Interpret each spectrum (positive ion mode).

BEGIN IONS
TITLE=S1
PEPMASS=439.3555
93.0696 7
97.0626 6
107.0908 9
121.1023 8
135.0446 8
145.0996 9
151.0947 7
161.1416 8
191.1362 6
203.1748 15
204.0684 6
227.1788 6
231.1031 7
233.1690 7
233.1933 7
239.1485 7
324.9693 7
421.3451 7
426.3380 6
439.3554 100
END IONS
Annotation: Best ion formula, uncertain: C30H47O2+. A better scan would help confirm this. Retention 8.3 min.

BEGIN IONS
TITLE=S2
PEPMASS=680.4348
105.0335 7 C7H5O+
123.0388 3
124.1183 3
129.0543 7 C6H9O3+
143.0814 3
165.0926 3
177.0896 13 C11H13O2+
178.0989 4
185.1020 3
201.1100 4
243.1017 3
265.1143 3
337.1024 61
338.1090 12 C12H20NO10+
339.1112 6
340.1196 3
341.2692 18
342.2754 11 C23H36NO+
365.1350 100 C22H21O5+
366.1361 36
368.1424 3
377.1941 11 C21H29O6+
378.1931 4 C20H28NO6+
383.2689 3
410.2411 3
523.2458 4
524.9390 3
541.3741 4 C30H53O8+
542.3831 3
598.4736 3
663.4127 6 C37H59O10+
664.4203 3
665.4812 3
677.4901 6
678.8466 3
680.4388 6 C37H62NO10+ precursor
END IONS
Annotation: Best ion formula, uncertain: C37H62NO10+. A better scan would help confirm this. Retention 8.3 min.

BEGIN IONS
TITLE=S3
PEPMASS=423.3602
103.0499 9
107.0844 15 C8H11+
109.1000 24 C8H13+
119.0820 17
121.0992 22 C9H13+
133.1063 10
134.1041 10
157.0966 11
159.1140 23 C12H15+
165.1641 9 C12H21+
171.1242 17
173.1339 10
179.1679 20
185.1344 18
198.9968 10
202.1666 16
205.1567 16 C14H21O+
205.1946 21 C15H25+
211.1476 10 C16H19+
217.1902 11
219.1724 21 C15H23O+
231.1797 18
231.2111 23 C17H27+
245.2251 21 C18H29+
259.2036 30 C18H27O+
272.2050 15
285.2181 12 C20H29O+
327.2662 100 C23H35O+
328.2691 12
337.1062 19
339.2682 21 C24H35O+
340.2776 11
341.2763 11
396.9096 10
405.3414 11
423.3589 71 C30H47O+ precursor
END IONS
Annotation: Best ion formula, uncertain: C30H47O+. A better scan would help confirm this. Retention 8.5 min.

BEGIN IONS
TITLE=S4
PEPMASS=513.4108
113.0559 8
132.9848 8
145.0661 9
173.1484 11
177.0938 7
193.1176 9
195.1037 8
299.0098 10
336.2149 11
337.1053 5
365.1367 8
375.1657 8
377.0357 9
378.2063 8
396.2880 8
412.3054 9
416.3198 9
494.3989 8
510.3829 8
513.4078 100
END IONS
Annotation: Composition C28H58NaO6+; not identified further. Another ion of the same compound would help confirm this. Retention 8.6 min.

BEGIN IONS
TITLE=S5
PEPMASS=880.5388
101.0611 9
105.0319 22 C7H5O+
111.0438 33 C6H7O2+
129.0547 21 C6H9O3+
152.9700 9
177.0906 81 C11H13O2+
178.0902 10
183.1045 9
201.1060 9
255.1566 9 C14H23O4+
270.2273 10
272.1983 9 C18H26NO+
313.2744 9
341.2642 59 C20H37O4+
342.2753 21 C23H36NO+
365.1259 9 C11H25O13+
377.1934 44 C21H29O6+
378.2007 19
383.2039 12 C20H31O7+
401.2173 9
477.2478 9
509.2681 9 C27H41O9+
509.3013 13
541.3726 18 C30H53O8+
545.2345 21
563.3517 15 C32H51O8+
577.2974 19 C31H45O10+
577.3674 9 C33H53O8+
578.2889 10 C30H44NO10+
599.2820 15
669.4157 9 C36H61O11+
687.4279 11 C36H63O12+
699.7611 10
863.5148 17 C47H75O14+
864.5221 12
880.5361 100 C47H78NO14+ precursor
END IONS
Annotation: Best ion formula, uncertain: C47H78NO14+. Retention 8.6 min.

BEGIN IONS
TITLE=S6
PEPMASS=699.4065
136.0005 10
161.1392 8
163.0735 12
164.0815 10
175.0976 8
175.1292 8
183.1031 9
199.1708 8
201.1118 8 C10H17O4+
227.1250 8
233.1752 9 C12H25O4+
234.1051 10
240.0837 9
259.0954 9
265.1823 8
267.1544 10
269.7147 21
285.1748 9
309.2047 8
328.2500 9
342.7279 10
360.1809 14
397.2188 9
434.3809 8
440.3849 11
451.3669 8
467.3195 9 C23H47O9+
483.3525 9
523.3551 10
534.4059 8
626.4762 8
654.5154 8
657.0611 9
662.4793 9
665.3326 9
699.4080 100 C38H60NaO10+ precursor
END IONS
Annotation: Best ion formula, uncertain: C38H60NaO10+. Another ion of the same compound would help confirm this. Retention 8.5 min.

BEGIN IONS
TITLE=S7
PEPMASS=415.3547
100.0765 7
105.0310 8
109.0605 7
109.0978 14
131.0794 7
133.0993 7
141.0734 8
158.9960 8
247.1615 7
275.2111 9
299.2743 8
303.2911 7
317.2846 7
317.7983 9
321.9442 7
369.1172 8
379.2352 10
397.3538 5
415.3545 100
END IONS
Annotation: Best ion formula, uncertain: C28H47O2+. A better scan would help confirm this. Retention 8.4 min.

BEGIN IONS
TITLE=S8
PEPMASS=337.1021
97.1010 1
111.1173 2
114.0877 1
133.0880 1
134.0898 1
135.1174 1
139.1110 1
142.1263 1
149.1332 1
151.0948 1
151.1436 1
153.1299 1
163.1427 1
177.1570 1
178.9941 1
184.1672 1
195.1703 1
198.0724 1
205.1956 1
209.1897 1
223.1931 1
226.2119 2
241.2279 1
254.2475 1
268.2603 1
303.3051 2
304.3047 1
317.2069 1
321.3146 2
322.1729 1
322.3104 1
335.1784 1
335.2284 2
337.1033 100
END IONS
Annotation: Best ion formula, uncertain: C18H18NaO5+. Another ion of the same compound would help confirm this. Retention 8.4 min.

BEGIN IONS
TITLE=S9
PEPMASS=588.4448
109.1011 7 C8H13+
111.0419 21 C6H7O2+
121.0980 7
131.0841 9 C10H11+
147.0666 7
176.0671 7
183.0989 8 C10H15O3+
189.1269 7 C13H17O+
195.1370 7 C12H19O2+
201.1116 26 C10H17O4+
241.1767 7 C14H25O3+
247.0930 7 C14H15O4+
251.1284 7 C14H19O4+
277.2035 7
277.2208 7
284.2623 7
293.2126 7
295.2231 14 C18H31O3+
310.2382 8 C18H32NO3+
313.2363 100 C18H33O4+
314.2398 47
337.0971 7
365.1336 8
368.9343 7
377.2597 7
433.1552 8
459.2857 14
498.2747 8
534.4472 7
544.2958 8
547.0638 7
571.4171 20 C32H59O8+
572.4296 10
573.4096 7
585.4003 13
588.4413 8 C32H62NO8+ precursor
END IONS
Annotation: C32H62NO8+; most likely C32H58O8 as [M+NH4]+. No structure assigned. A better scan would help confirm this. Retention 8.7 min.

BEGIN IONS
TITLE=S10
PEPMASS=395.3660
95.0845 5 C7H11+
105.0684 8 C8H9+
107.0846 4 C8H11+
109.1008 3 C8H13+
111.1151 3 C8H15+
119.0854 5 C9H11+
121.0988 3 C9H13+
123.1161 4 C9H15+
133.1004 10 C10H13+
135.1152 3 C10H15+
143.0860 3 C11H11+
144.0930 3
145.1007 16 C11H13+
147.1164 6 C11H15+
150.0258 3
157.1026 4
159.1168 10 C12H15+
160.1172 3
161.1306 3 C12H17+
173.1308 3 C13H17+
185.1306 2 C14H17+
187.1455 3 C14H19+
199.1465 3 C15H19+
201.1616 6 C15H21+
221.2224 4
227.1789 3 C17H23+
241.1947 5 C18H25+
247.2429 3 C18H31+
255.2083 7 C19H27+
275.2708 4 C20H35+
276.2778 3
289.2876 5 C21H37+
297.2542 3 C22H33+
327.3019 3 C24H39+
393.2957 4
395.3658 100 C29H47+ precursor
END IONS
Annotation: Best ion formula, uncertain: C29H47+. A better scan would help confirm this. Retention 8.5 min.

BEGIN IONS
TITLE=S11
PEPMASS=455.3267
95.0828 3
112.0855 4
113.0939 4
119.0827 4
125.0614 4
126.0639 4
135.0007 3
141.1128 9
141.1640 4
143.0707 8
147.1183 3
151.1167 3
174.0389 5
175.0143 100 C6H8O4P+
176.0175 15
177.0196 8
187.0110 4
193.0247 17
197.2254 4
216.0425 3
225.1218 4
226.1820 4
260.9322 4
278.2937 3
303.8975 4
315.1733 3
316.1836 4
407.3322 6
413.1860 4
438.3744 5
453.1973 3
453.2703 3
453.3416 5
END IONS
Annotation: Best ion formula, uncertain: C26H48O4P+. Retention 8.8 min.
Ranked candidates for C26H47O4P [M+H]+: 0.15 bis(8-methylnonyl) phenyl phosphate, CC(C)CCCCCCCOP(=O)(OCCCCCCCC(C)C)Oc1ccccc1; 0.08 didecyl phenyl phosphate, CCCCCCCCCCOP(=O)(OCCCCCCCCCC)Oc1ccccc1; 0.77 something else

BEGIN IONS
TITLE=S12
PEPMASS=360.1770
105.0327 34 C7H5O+
106.0349 3
163.0744 100 C10H11O2+
164.0778 14
165.0772 3
END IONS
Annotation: [M+NH4]+ of C20H22O5; probably Di(propylene glycol) dibenzoate, CC(COCC(C)OC(=O)c1ccccc1)OC(=O)c1ccccc1 or a near isomer. Retention 8.6 min.
Ranked candidates for C20H22O5 [M+NH4]+: 0.34 Di(propylene glycol) dibenzoate, CC(COCC(C)OC(=O)c1ccccc1)OC(=O)c1ccccc1; 0.14 2-(2-benzoyloxypropoxy)propyl benzoate, CC(COC(=O)c1ccccc1)OCC(C)OC(=O)c1ccccc1; 0.06 2-(1-benzoyloxypropan-2-yloxy)propyl benzoate, CC(COC(=O)c1ccccc1)OC(C)COC(=O)c1ccccc1; 0.04 3-(3-benzoyloxypropoxy)propyl benzoate, O=C(OCCCOCCCOC(=O)c1ccccc1)c1ccccc1; 0.42 something else

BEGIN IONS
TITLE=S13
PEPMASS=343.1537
105.0322 41 C7H5O+
106.0369 19
129.0504 7
134.0992 6
136.9692 6
163.0742 100 C10H11O2+
164.0779 11
184.8939 7
197.1223 8
221.1101 6
225.1549 6
240.2287 6
261.0963 6
291.1756 6
323.0552 7
327.0949 6
340.3546 37
341.0995 6
341.2492 11
341.3577 37
END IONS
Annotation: [M+H]+ of C20H22O5; probably Di(propylene glycol) dibenzoate, CC(COCC(C)OC(=O)c1ccccc1)OC(=O)c1ccccc1 or a near isomer. Class: Benzene and substituted derivatives. Retention 8.7 min.
Ranked candidates for C20H22O5 [M+H]+: 0.46 Di(propylene glycol) dibenzoate, CC(COCC(C)OC(=O)c1ccccc1)OC(=O)c1ccccc1; 0.14 2-(2-benzoyloxypropoxy)propyl benzoate, CC(COC(=O)c1ccccc1)OCC(C)OC(=O)c1ccccc1; 0.07 2-(1-benzoyloxypropan-2-yloxy)propyl benzoate, CC(COC(=O)c1ccccc1)OC(C)COC(=O)c1ccccc1; 0.06 3-(3-benzoyloxypropoxy)propyl benzoate, O=C(OCCCOCCCOC(=O)c1ccccc1)c1ccccc1; 0.27 something else

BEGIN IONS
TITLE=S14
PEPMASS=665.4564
105.0337 16 C7H5O+
111.0406 9 C4H8NaO2+
117.0886 6 C6H13O2+
130.0935 7
147.1182 6
159.1440 7
177.0891 63
178.0941 14
181.1229 7 C11H17O2+
183.1030 7
202.1191 5
211.1351 5
232.1319 6
269.7079 5
325.2009 8 C18H29O5+
337.0993 6
341.2671 38
342.2670 12
353.0782 7
365.1319 7
377.1947 15 C19H30NaO6+
378.1993 15
389.2405 7
409.2066 6
438.3342 7
441.3529 6
506.2632 7
533.3948 5
541.3689 8
541.4052 5
626.4768 6
633.4442 8
648.5824 5
661.4147 6
663.4739 9
665.4559 100 C36H66NaO9+ precursor
END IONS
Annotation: Best ion formula, uncertain: C36H66NaO9+. Retention 8.3 min.

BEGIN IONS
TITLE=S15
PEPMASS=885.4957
105.0335 6 C7H5O+
111.0461 5
123.0618 5
129.0525 4
177.0939 13
178.0883 5
191.0703 6 C11H11O3+
201.1537 5
211.1381 5
289.9723 6
295.2094 5 C14H31O6+
309.2025 5
320.1954 5
337.1013 5
341.2645 5
342.2642 5
365.1319 7
377.1964 5 C21H29O6+
384.0438 5
487.2942 5
505.3648 5
509.3032 6
541.3729 5
545.2362 7
564.3808 5
573.3859 6
637.3109 5
710.3989 5
742.4893 5
745.3345 9 C37H54NaO14+
745.3763 7
763.4568 8
773.3577 5
880.9169 5
882.5543 7
885.4973 100 C47H74NaO14+ precursor
END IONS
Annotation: C47H74NaO14+; most likely C47H74O14 as [M+Na]+. No structure assigned. Another ion of the same compound would help confirm this. Retention 8.5 min.

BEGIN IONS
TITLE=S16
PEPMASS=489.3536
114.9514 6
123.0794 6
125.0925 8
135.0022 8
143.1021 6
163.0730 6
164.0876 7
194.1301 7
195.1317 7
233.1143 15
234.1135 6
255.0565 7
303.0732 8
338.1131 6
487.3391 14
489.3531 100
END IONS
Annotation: Best ion formula, uncertain: C28H50NaO5+. Another ion of the same compound would help confirm this. Retention 8.4 min.

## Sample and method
Species: Homo sapiens
Instrument: maXis
Material: skin swab
Data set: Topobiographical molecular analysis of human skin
